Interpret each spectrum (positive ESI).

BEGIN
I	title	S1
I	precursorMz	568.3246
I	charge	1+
104.1075  229 (C5H14NO+)
184.0736  1000
480.2358  44 (C21H39NO9P+)
568.3254  139 (C26H51NO10P+ (precursor))
END
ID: A weak lead: PC 18:1;O2, C26H50NO10P, [M+H]+. Observed at 131 s.

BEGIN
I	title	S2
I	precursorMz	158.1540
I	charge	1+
57.0708  15 (C4H9+)
72.0816  23 (C4H10N+)
98.0972  23 (C6H12N+)
102.0919  177 (C5H12NO+)
147.0270  17
158.1541  1000 (C9H20NO+ (precursor))
END
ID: Ion C9H20NO+, likely [M+H]+ of C9H19NO; structure open. Observed at 140 s.
Candidates for C9H19NO [M+H]+, with the chance of each: 0.37 N,N-dibutylformamide, CCCCN(C=O)CCCC; 0.63 other

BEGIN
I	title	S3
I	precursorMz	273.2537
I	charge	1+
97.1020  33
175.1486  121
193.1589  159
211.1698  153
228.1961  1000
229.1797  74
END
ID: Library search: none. Formula candidates: C15H33N2O2+ 0.22. Mass differences fit C2H7N to 228.1961. Observed at 141 s.

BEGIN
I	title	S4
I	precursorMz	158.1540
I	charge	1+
57.0708  19 (C4H9+)
72.0818  41 (C4H10N+)
91.9190  18
102.0920  224 (C5H12NO+)
123.9874  20
125.0026  24
158.1543  1000 (C9H20NO+ (precursor))
END
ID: Ion C9H20NO+, likely [M+H]+ of C9H19NO; structure open. A better scan would help confirm this. Observed at 151 s.
Candidates for C9H19NO [M+H]+, with the chance of each: 0.13 N,N-dibutylformamide, CCCCN(C=O)CCCC; 0.04 3-methyl-N-(2-methylpropyl)butanamide, CC(C)CNC(=O)CC(C)C; 0.83 other

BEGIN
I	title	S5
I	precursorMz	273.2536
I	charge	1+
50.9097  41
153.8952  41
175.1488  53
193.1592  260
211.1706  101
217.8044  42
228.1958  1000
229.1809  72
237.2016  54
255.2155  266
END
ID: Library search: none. Formula candidates: C15H33N2O2+ 0.08. Mass differences fit C2H7N to 228.1958. Observed at 163 s.

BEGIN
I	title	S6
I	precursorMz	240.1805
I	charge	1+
71.0119  157
71.0161  346
89.0606  69 (C4H9O2+)
133.0859  68
172.1113  38
195.1227  1000 (C8H19O5+)
199.8611  37
END
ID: [M+NH4]+ of C10H22O5; best candidate, uncertain: 3,6,9,12-Tetraoxatetradecan-1-ol, CCOCCOCCOCCOCCO. Likely class: Organooxygen compounds. A better scan would help confirm this. Observed at 168 s.
Candidates for C10H22O5 [M+NH4]+, with the chance of each: 0.58 3,6,9,12-Tetraoxatetradecan-1-ol, CCOCCOCCOCCOCCO; 0.42 other

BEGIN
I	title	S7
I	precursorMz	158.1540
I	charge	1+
57.0708  21 (C4H9+)
71.0737  147
71.0778  63
72.0817  25
98.0968  24 (C6H12N+)
102.0920  220 (C5H12NO+)
158.1542  1000 (C9H20NO+ (precursor))
END
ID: Ion C9H20NO+, likely [M+H]+ of C9H19NO; structure open. Observed at 173 s.

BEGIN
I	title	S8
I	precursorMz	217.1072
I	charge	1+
72.9204  55
72.9238  104
111.0445  108 (C6H7O2+)
124.9450  56
155.0709  322 (C8H11O3+)
173.0809  815 (C8H13O4+)
217.1071  1000 (C10H17O5+ (precursor))
END
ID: [M+H]+ of C10H16O5; best candidate, uncertain: Lactone G (AA-DEG), O=C1CCCCC(=O)OCCOCCO1. A better scan would help confirm this. Observed at 179 s.
Candidates for C10H16O5 [M+H]+, with the chance of each: 0.58 Lactone G (AA-DEG), O=C1CCCCC(=O)OCCOCCO1; 0.42 other

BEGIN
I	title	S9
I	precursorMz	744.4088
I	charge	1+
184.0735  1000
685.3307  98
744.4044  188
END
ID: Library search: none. Formula candidates: C42H59NNaO9+ 0.08. Observed at 182 s.

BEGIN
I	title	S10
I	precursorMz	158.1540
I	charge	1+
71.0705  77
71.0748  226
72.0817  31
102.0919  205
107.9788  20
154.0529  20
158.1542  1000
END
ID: Ion formula C9H20NO+; adduct and structure open. A better scan would help confirm this. Observed at 183 s.

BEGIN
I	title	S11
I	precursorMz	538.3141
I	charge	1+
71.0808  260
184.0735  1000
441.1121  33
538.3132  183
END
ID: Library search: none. Formula candidates: C25H49NO9P+ 0.19. Observed at 186 s.

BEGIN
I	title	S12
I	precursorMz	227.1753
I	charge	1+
53.9024  54
54.0159  63
74.0206  59
83.9797  59
100.1127  427 (C6H14N+)
108.0885  60
207.9526  71
209.1651  263 (C12H21N2O+)
227.1757  1000 (C12H23N2O2+ (precursor))
END
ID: Ion C12H23N2O2+, likely [M+H]+ of C12H22N2O2; structure open. Observed at 195 s.

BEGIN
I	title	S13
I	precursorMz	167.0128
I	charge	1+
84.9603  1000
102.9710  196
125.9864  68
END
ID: Reads as calcium adduct ion (CaC5H7N2O2+). A better scan would help confirm this. Observed at 204 s.

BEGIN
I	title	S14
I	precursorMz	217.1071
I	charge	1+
89.0601  75 (C4H9O2+)
101.0601  18
111.0444  241 (C6H7O2+)
129.0550  83 (C6H9O3+)
155.0705  416 (C8H11O3+)
173.0811  583 (C8H13O4+)
199.0970  111 (C10H15O4+)
217.1071  1000 (C10H17O5+ (precursor))
END
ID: [M+H]+ of C10H16O5; best candidate, uncertain: Lactone G (AA-DEG), O=C1CCCCC(=O)OCCOCCO1. A better scan would help confirm this. Observed at 212 s.
Candidates for C10H16O5 [M+H]+, with the chance of each: 0.58 Lactone G (AA-DEG), O=C1CCCCC(=O)OCCOCCO1; 0.42 other

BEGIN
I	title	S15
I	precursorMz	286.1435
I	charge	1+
123.0678  41 (C7H9NO+•)
201.0556  193 (C12H9O3+)
224.1098  46
259.9756  43
270.9932  45
272.0344  44
286.1442  1000 (C17H20NO3+ (precursor))
END
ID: [M+H]+ of C17H19NO3; best candidate, uncertain: Piperine, O=C(C=CC=Cc1ccc2c(c1)OCO2)N1CCCCC1. Observed at 218 s.
Candidates for C17H19NO3 [M+H]+, with the chance of each: 0.56 Piperine, O=C(C=CC=Cc1ccc2c(c1)OCO2)N1CCCCC1; 0.44 other

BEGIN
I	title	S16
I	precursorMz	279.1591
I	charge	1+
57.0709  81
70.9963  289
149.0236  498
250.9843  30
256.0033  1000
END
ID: Ion formula C16H23O4+; adduct and structure open. A better scan would help confirm this. Some main peaks are unassigned, so the spectrum may be mixed. Observed at 220 s.

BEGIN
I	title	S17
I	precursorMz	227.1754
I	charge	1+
71.0063  154
100.1127  387 (C6H14N+)
209.1650  314 (C12H21N2O+)
227.1757  1000 (C12H23N2O2+ (precursor))
END
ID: Ion C12H23N2O2+, likely [M+H]+ of C12H22N2O2; structure open. Observed at 228 s.

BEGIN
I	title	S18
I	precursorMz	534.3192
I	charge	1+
104.1076  281 (C5H14NO+)
184.0735  1000
516.3085  53 (C26H47NO7P+)
534.3195  526 (C26H49NO8P+ (precursor))
END
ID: Probably PC 18:2, C26H48NO8P, as [M+H]+. Observed at 235 s.

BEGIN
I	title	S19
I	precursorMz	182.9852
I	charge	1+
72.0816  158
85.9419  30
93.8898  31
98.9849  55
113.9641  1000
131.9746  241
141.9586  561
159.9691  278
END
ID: Likely inorganic or metal-containing ion. Observed at 247 s.

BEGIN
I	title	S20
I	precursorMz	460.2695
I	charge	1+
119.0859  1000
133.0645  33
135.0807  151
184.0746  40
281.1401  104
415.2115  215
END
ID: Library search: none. Formula candidates: C26H38NO6+ 0.84. Assuming C26H38NO6+: peaks explained: 415.2115 C24H31O6+, 281.1401 C15H21O5+, 135.0807 C9H11O+, 119.0859 C9H11+. Mass differences fit C2H7N to 415.2115. Observed at 255 s.

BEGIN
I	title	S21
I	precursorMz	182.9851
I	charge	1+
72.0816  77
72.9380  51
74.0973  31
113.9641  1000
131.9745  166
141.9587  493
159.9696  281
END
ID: Likely inorganic or metal-containing ion. Observed at 258 s.

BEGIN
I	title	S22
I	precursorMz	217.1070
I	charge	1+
63.9599  54
73.0082  56
82.1007  59
111.0447  271 (C6H7O2+)
129.0553  96 (C6H9O3+)
155.0706  371 (C8H11O3+)
173.0808  734 (C8H13O4+)
192.8585  67
217.1068  1000 (C10H17O5+ (precursor))
END
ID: [M+H]+ of C10H16O5; best candidate, uncertain: Lactone G (AA-DEG), O=C1CCCCC(=O)OCCOCCO1. A better scan would help confirm this. Observed at 266 s.
Candidates, with the chance of each: 0.63 Lactone G (AA-DEG), O=C1CCCCC(=O)OCCOCCO1 as [M+H]+; 0.06 bis(2-hydroxyethyl) hexanedioate, O=C(CCCCC(=O)OCCO)OCCO as [M+H-H2O]+; 0.05 6-[2-(2-hydroxyethoxy)ethoxy]-6-oxohexanoic acid, O=C(O)CCCCC(=O)OCCOCCO as [M+H-H2O]+; 0.26 other

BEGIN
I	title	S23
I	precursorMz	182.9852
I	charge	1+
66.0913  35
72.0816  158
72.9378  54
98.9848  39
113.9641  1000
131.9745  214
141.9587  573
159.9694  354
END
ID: Likely inorganic or metal-containing ion. Observed at 282 s.

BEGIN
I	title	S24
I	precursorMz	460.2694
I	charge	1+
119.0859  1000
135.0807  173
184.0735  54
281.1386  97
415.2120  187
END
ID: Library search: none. Formula candidates: C26H38NO6+ 0.88. Assuming C26H38NO6+: main product ions: 415.2120 C24H31O6+, 281.1386 C15H21O5+, 135.0807 C9H11O+, 119.0859 C9H11+. Mass differences fit C2H7N to 415.2120. Observed at 287 s.

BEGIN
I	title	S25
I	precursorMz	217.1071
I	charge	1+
54.9590  51
61.9843  64
69.0240  57
72.0131  48
89.0604  61 (C4H9O2+)
111.0449  82 (C6H7O2+)
155.0710  280 (C8H11O3+)
173.0811  771 (C8H13O4+)
217.1071  1000 (C10H17O5+ (precursor))
END
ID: [M+H]+ of C10H16O5; best candidate, uncertain: Lactone G (AA-DEG), O=C1CCCCC(=O)OCCOCCO1. A better scan would help confirm this. Observed at 287 s.
Candidates for C10H16O5 [M+H]+, with the chance of each: 0.58 Lactone G (AA-DEG), O=C1CCCCC(=O)OCCOCCO1; 0.42 other

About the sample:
Instrument: Q Exactive
Material: lipid standard mix
Run type: standard
Data set: MetaboLights MTBLS378 - GNPS FDR-controlled metabolite annotation for high-resolution imaging mass spectrometry imaging MS (LC-MS assay)
Keywords: GNPS Metabolomics MetaboLights
Accession: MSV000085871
